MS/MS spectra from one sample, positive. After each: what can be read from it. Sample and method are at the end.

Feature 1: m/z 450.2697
95.0734:48 97.1011:266[C7H13+] 107.0857:127[C8H11+] 111.0805:73[C7H11O+] 123.0804:73[C8H11O+] 125.0963:565[C8H13O+] 126.0988:70 135.0802:69[C9H11O+] 143.1082:68 153.0915:73[C9H13O2+] 171.1018:248[C9H15O3+] 189.1122:346[C9H17O4+] 190.1141:85 195.1049:53 205.1282:58 227.1275:999[C12H19O4+] 228.1344:129 233.1600:48 245.1382:870[C12H21O5+] 246.1387:105 391.2696:53[C20H39O7+ (CHNO2 lost)] 397.2216:107[C21H33O7+ (2 H2O + NH3 lost)] 399.2074:54 415.2316:179[C21H35O8+ (H2O + NH3 lost)] 416.2346:54 431.2403:60 434.2206:49 450.2707:50[C21H40NO9+ (precursor)]
Annotation: Ion formula probably C21H40NO9+. Retention 258 s.

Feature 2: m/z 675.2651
93.0349:27 133.0640:25 134.0706:28 137.0601:112[C8H9O2+] 138.0658:27 150.0900:23 151.0392:999[C8H7O3+] 151.0740:43 152.0426:101 154.1022:20 155.0714:27 157.0648:21 163.0765:33 169.0495:192[C8H9O4+] 181.0499:532[C9H9O4+] 182.0521:65 199.0610:46[C9H11O5+] 255.0986:30 295.0828:133[C14H15O7+] 295.1315:24 296.0827:26 299.1264:28 313.0949:96 314.0934:22 325.0928:53[C15H17O8+] 343.1006:24 349.1979:23 369.1692:28
Annotation: Tentatively COc1cc(CC(CO)C(CO)Cc2ccc(OC3OC(COC(=O)c4ccc(O)c(OC)c4)C(O)C(O)C3O)c(OC)c2)ccc1O or a related isomer (C34H42O14, [M+H]+). Class: Lignan glycosides. Retention 212 s.
Candidates for C34H42O14 [M+H]+, with the chance of each: COc1cc(CC(CO)C(CO)Cc2ccc(OC3OC(COC(=O)c4ccc(O)c(OC)c4)C(O)C(O)C3O)c(OC)c2)ccc1O (0.55); something else (0.45)

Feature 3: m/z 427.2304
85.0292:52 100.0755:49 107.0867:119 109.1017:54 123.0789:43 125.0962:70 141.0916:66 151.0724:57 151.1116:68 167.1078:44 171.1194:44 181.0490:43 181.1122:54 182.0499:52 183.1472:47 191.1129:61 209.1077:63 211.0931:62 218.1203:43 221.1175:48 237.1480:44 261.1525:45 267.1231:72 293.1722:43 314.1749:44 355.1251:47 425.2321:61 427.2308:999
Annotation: Ion formula probably C20H36NaO8+. Another ion of the same compound would help confirm this. Retention 250 s.

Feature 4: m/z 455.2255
85.0494:40 95.0501:52[C6H7O+] 103.0517:42 107.0877:75 112.0860:53 115.0721:41 125.0960:95[C8H13O+] 147.1151:41 151.1117:40[C10H15O+] 153.0880:50[C7H14NaO2+] 157.1010:42[C12H13+] 171.1014:55[C9H15O3+] 181.1187:45 187.1500:41 189.1125:115[C9H17O4+] 211.0951:259[C9H16NaO4+] 229.1301:57 245.1382:168[C12H21O5+] 246.1441:129 249.1010:54 263.0825:54 265.1493:43 267.1199:254[C12H20NaO5+] 268.1258:70 285.1180:59[C10H21O9+] 453.2403:45 453.2864:65 455.2239:999[C21H36NaO9+ (precursor)]
Annotation: Ion formula probably C21H36NaO9+. A better scan would help confirm this. Retention 258 s.

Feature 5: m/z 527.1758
90.0559:25 107.0480:22 109.0318:26 125.0609:22 139.0361:32 140.0484:67 142.0256:37 153.0555:112[C8H9O3+] 154.0610:32 155.0740:34 161.0945:25 173.0818:22 174.0546:24 177.0997:22 181.0497:999[C9H9O4+] 182.0532:143 185.0827:116 186.0864:28 195.0144:22 199.0588:58 223.0983:22 317.1115:22 325.0906:77[C15H17O8+] 343.1042:30 369.1576:24 507.3185:22 525.1936:26 525.2651:45
Annotation: Tentatively COc1cc(C(=O)OCC2OC(Oc3cc(OC)c(OC)c(OC)c3)C(O)C(O)C2O)cc(OC)c1O or a related isomer (C24H30O13, [M+H]+). A better scan would help confirm this. Retention 198 s.
Candidates for C24H30O13 [M+H]+, with the chance of each: COc1cc(C(=O)OCC2OC(Oc3cc(OC)c(OC)c(OC)c3)C(O)C(O)C2O)cc(OC)c1O (0.21); COc1cc(OC)c(OC2OC(COC(=O)c3cc(OC)c(O)c(OC)c3)C(O)C(O)C2O)c(OC)c1 (in silico) (0.05); COc1cc(C(=O)OCC2OC(Oc3c(OC)cc(CO)cc3OC)C(O)C(O)C2O)cc(OC)c1O (in silico) (0.05); something else (0.69)

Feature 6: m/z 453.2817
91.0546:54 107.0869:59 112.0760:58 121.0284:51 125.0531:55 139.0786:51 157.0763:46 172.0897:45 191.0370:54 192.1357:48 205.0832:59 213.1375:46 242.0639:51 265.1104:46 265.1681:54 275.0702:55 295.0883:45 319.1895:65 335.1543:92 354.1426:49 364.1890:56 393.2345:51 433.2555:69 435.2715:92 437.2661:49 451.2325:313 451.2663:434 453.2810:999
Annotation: Neutral losses: H2O to 435.2715. Low-mass fragments fit 157.0763 C10H9N2+, 112.0760 C6H10NO+, 91.0546 C7H7+. Retention 212 s.

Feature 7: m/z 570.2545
121.0634:46 161.0962:46[C11H13O+] 167.0444:53 167.0694:234[C9H11O3+] 177.0876:50 181.0501:183[C9H9O4+] 181.0868:60[C10H13O3+] 182.0535:54 187.0741:69 189.0903:102[C12H13O2+] 191.1073:42[C12H15O2+] 193.0861:86[C11H13O3+] 201.0892:49 204.0805:52[C15H10N+] 207.0998:94 249.1122:999[C14H17O4+] 250.1165:171 251.1218:60 267.1190:86 267.1551:128 279.0659:41[C17H11O4+] 279.1058:45[C11H19O8+] 291.0415:42 307.1575:74 323.1491:88[C17H23O6+] 343.1598:46[C13H27O10+] 361.1659:52[C20H25O6+] 551.2570:45
Annotation: Tentatively Lyoniside, COc1cc(C2c3c(cc(OC)c(O)c3OC)CC(CO)C2COC2OCC(O)C(O)C2O)cc(OC)c1O or a related isomer (C27H36O12, [M+NH4]+). Retention 172 s.
Candidates for C27H36O12 [M+NH4]+, with the chance of each: Lyoniside, COc1cc(C2c3c(cc(OC)c(O)c3OC)CC(CO)C2COC2OCC(O)C(O)C2O)cc(OC)c1O (0.22); COc1cc(C2OC(c3cc(OC)c(O)c(OC)c3)C(COC3OCC(O)C(O)C3O)C2C)cc(OC)c1O (in silico) (0.05); COc1cc(C2c3c(cc(OC)c(OC4OCC(O)C(O)C4O)c3OC)CC(CO)C2CO)cc(OC)c1O (0.04); something else (0.69)

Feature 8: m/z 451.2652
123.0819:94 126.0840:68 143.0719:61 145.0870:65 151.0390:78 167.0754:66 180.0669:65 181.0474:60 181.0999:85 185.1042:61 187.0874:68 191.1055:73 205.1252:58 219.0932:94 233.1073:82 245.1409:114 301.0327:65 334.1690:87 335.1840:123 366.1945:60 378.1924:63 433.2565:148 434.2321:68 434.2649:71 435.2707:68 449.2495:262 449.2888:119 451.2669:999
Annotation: Neutral losses: H2O to 433.2565. Low-mass fragments fit 145.0870 C7H13O3+. Retention 226 s.

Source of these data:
Organism: Homo sapiens
MS platform: maXis
Treatment: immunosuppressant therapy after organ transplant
Extract: methanol 100%
Material: face skin swab
Clinical group: transplant recipients, chronic illness
Side: Left
Time: clinic visit
Method: reverse phase C18, ESI positive, maXis Impact HD
Dataset: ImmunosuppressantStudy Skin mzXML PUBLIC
